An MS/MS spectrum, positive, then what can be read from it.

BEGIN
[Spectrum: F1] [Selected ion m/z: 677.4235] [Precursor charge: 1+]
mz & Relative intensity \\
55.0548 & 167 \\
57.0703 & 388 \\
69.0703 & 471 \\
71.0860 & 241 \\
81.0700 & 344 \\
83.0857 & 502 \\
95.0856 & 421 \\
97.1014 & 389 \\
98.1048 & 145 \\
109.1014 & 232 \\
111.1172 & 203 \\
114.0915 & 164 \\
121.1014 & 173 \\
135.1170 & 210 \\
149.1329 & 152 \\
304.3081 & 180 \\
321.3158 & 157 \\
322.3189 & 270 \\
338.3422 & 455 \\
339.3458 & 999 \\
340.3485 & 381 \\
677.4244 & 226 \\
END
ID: Small ions: 149.1329 C11H17+, 135.1170 C10H15+, 121.1014 C9H13+, 114.0915 C6H12NO+, 111.1172 C8H15+, 109.1014 C8H13+, 97.1014 C7H13+, 95.0856 C7H11+, 83.0857 C6H11+, 81.0700 C6H9+, 71.0860 C5H11+, 69.0703 C5H9+, 57.0703 C4H9+, 55.0548 C4H7+. No confident formula. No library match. Eluted at 639 s.

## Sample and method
Source: Mus musculus
MS platform: Q Exactive
Study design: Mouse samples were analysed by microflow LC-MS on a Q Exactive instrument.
Preparation in this study: Microflow LC on a Q Exactive.
Method: microflow LC, Q Exactive
Study: 07192021 samples QE data
Keywords: mouse
